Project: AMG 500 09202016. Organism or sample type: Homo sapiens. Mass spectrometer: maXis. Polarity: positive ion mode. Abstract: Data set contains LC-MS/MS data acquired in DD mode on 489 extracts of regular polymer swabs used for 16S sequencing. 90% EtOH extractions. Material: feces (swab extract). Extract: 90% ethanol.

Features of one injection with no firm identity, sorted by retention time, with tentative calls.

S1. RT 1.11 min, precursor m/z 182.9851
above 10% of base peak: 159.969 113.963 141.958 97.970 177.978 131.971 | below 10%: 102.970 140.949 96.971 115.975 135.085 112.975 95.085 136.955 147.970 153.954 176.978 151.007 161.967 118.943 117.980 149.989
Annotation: Reads as inorganic or metal-containing ion.

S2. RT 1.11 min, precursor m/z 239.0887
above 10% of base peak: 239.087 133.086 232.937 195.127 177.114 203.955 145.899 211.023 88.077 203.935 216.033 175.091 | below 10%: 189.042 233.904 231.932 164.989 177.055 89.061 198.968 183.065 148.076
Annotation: Best ion formula, uncertain: C10H16NaO5+. The call may need more than this one scan.

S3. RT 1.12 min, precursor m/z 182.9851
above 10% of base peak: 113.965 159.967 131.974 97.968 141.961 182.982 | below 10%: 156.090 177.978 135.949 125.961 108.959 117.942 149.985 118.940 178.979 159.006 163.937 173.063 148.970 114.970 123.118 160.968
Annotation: Reads as inorganic or metal-containing ion.

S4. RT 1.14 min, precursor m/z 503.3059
above 10% of base peak: 133.085 [C6H13O3+ (piece *CCOCCOCCO)] 89.060 [C4H9O2+ (piece *CCOCCO)] 177.112 [C8H17O4+ (piece *CCOCCOCCOCCO)] 87.043 [C4H7O2+] 501.257 415.266 | below 10%: 486.234 131.057 465.153 244.927 132.029 151.114 297.024 452.787 500.265 195.123 [C8H19O5+ (piece *OCCOCCOCCOCCO)] 252.924 343.798 158.925 336.831 107.073 223.059 [C11H11O5+]
Annotation: Likely undecaethylene glycol, OCCOCCOCCOCCOCCOCCOCCOCCOCCOCCOCCO (C22H46O12, [M+H]+). Class: Organooxygen compounds.
Chance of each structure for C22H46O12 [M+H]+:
  undecaethylene glycol, OCCOCCOCCOCCOCCOCCOCCOCCOCCOCCOCCO 0.83
  none of these 0.17

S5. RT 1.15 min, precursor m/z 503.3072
above 10% of base peak: 89.059 [C4H9O2+ (piece *CCOCCO)] 133.086 [C6H13O3+ (piece *CCOCCOCCO)] 177.112 [C8H17O4+ (piece *CCOCCOCCOCCO)] 503.309 [C22H47O12+ precursor] | below 10%: 265.175 291.805 131.066 290.996 115.074 [C6H11O2+] 356.176 283.180 328.209 296.121 140.000 310.192 354.218 371.374 432.169 235.063 397.238 221.137 469.935
Annotation: Likely undecaethylene glycol, OCCOCCOCCOCCOCCOCCOCCOCCOCCOCCOCCO (C22H46O12, [M+H]+). Class: Organooxygen compounds.
Chance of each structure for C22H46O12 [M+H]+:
  undecaethylene glycol, OCCOCCOCCOCCOCCOCCOCCOCCOCCOCCOCCO 0.82
  none of these 0.18

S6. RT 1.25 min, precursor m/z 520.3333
above 10% of base peak: 133.085 [C6H13O3+ (piece *CCOCCOCCO)] 503.303 [C22H47O12+] 89.060 [C4H9O2+ (piece *CCOCCO)] 177.113 [C8H17O4+ (piece *CCOCCOCCOCCO)] 520.331 [C22H50NO12+ precursor] 504.306 221.138 [C10H21O5+ (piece *CCOCCOCCOCCOCCO)] 178.116 | below 10%: 87.044 [C4H7O2+] 459.284 90.064 415.261 309.192 327.205 372.238 131.070 353.217 134.093 265.164 371.219 219.127 135.096
Annotation: Likely undecaethylene glycol, OCCOCCOCCOCCOCCOCCOCCOCCOCCOCCOCCO (C22H46O12, [M+NH4]+). Class: Organooxygen compounds.
Chance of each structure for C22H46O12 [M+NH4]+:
  undecaethylene glycol, OCCOCCOCCOCCOCCOCCOCCOCCOCCOCCOCCO 0.85
  none of these 0.15

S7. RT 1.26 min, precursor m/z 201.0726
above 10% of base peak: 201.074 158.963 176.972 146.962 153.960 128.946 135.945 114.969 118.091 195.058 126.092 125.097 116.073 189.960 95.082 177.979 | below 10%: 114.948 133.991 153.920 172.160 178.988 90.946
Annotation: Reads as inorganic or metal-containing ion. This scan alone may not settle the call.

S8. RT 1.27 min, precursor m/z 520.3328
above 10% of base peak: 133.086 [C6H13O3+ (piece *CCOCCOCCO)] 503.304 [C22H47O12+] 89.060 [C4H9O2+ (piece *CCOCCO)] 177.111 [C8H17O4+ (piece *CCOCCOCCOCCO)] 520.330 [C22H50NO12+ precursor] 221.137 504.313 459.284 265.162 | below 10%: 327.202 [C14H31O8+ (piece *OCCOCCOCCOCCOCCOCCOCCO)] 371.231 309.187 178.115 87.045 [C4H7O2+] 283.179 415.256 90.063 134.088 131.069 397.246 485.296 239.145
Annotation: Likely undecaethylene glycol, OCCOCCOCCOCCOCCOCCOCCOCCOCCOCCOCCO (C22H46O12, [M+NH4]+). Class: Organooxygen compounds.
Chance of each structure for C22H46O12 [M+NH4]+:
  undecaethylene glycol, OCCOCCOCCOCCOCCOCCOCCOCCOCCOCCOCCO 0.85
  none of these 0.15

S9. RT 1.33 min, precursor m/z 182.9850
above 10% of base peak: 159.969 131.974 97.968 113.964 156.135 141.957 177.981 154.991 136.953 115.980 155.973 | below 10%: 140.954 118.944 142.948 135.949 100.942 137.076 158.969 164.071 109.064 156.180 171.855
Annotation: Reads as inorganic or metal-containing ion.

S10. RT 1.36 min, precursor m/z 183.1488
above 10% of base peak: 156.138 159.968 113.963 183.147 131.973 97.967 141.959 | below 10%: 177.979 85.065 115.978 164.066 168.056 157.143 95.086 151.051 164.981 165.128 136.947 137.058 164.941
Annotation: Likely formula C10H18N2O ([M+H]+, ion C10H19N2O+). Much of the strong signal is not assigned to this ion.

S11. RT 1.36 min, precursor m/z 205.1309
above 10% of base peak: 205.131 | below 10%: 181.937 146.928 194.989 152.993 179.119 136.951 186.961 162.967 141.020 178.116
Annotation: Ion formula C10H18N2NaO+; adduct and structure open. This scan alone may not settle the call.

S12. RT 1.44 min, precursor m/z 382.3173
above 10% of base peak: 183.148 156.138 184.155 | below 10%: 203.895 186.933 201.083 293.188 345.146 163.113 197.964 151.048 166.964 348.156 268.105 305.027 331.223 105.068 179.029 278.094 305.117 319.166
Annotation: Small ions: 156.138 C9H18NO+.

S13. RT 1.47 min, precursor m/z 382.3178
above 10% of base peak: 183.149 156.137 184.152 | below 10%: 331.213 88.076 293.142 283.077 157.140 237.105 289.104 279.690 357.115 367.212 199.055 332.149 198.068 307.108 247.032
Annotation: Unassigned.

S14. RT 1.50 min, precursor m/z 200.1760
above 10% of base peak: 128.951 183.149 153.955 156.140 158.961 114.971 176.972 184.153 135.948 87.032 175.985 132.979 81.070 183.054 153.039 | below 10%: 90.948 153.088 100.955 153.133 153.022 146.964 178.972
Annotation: Ion formula C10H22N3O+; adduct and structure open. This scan alone may not settle the call. Much of the strong signal is not assigned to this ion.

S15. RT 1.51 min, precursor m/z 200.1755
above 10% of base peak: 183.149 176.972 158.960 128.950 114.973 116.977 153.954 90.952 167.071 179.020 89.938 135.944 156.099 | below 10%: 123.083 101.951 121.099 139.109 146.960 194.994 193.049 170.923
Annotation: Best ion formula, uncertain: C10H22N3O+. Much of the strong signal is not assigned to this ion.

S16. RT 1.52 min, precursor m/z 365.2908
above 10% of base peak: 183.149 [C10H19N2O+] 156.138 [C9H18NO+] 157.140 184.155 285.004 361.887 110.057 183.110 224.026 331.230 154.999 164.000 94.065 [C6H8N+] 363.100 277.030 132.062 283.058 129.069 [C10H9+] 231.928 | below 10%: 209.023 120.079 341.229
Annotation: Ion formula C20H37N4O2+; adduct and structure open. This scan alone may not settle the call.

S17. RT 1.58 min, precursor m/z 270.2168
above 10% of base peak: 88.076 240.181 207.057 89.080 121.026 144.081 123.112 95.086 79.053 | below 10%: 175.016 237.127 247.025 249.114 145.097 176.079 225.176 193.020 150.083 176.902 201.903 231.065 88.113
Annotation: Small ions: 145.097 C6H13N2O2+, 79.053 C6H7+.

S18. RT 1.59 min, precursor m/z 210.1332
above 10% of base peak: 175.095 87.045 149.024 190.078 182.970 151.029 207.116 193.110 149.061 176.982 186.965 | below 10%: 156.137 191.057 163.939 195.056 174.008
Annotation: Ion formula C8H20NO5+; adduct and structure open. This scan alone may not settle the call.

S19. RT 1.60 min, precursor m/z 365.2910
above 10% of base peak: 183.149 [C10H19N2O+] 156.138 [C9H18NO+] 184.156 | below 10%: 286.131 317.047 230.101 317.123 171.136 363.298 157.139 160.976 81.036 277.103 336.812 261.003 285.001 345.323 117.069 124.987 85.065 358.071 228.991
Annotation: Best ion formula, uncertain: C20H37N4O2+. This ion alone may not settle the call.

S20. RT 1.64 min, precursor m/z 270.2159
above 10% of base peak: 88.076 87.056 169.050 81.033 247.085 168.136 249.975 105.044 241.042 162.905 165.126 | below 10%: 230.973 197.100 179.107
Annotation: Small ions: 88.076 C4H10NO+, 81.033 C5H5O+.

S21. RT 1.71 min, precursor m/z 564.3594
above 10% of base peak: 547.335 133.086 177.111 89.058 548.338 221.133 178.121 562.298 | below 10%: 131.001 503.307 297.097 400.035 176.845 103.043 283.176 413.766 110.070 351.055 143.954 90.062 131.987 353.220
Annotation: Ion formula C24H54NO13+; adduct and structure open. This scan alone may not settle the call.

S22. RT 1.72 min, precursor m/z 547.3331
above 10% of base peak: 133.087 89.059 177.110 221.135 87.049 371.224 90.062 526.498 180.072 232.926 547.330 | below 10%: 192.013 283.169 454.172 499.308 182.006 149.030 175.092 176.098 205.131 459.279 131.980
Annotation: Best ion formula, uncertain: C24H51O13+.
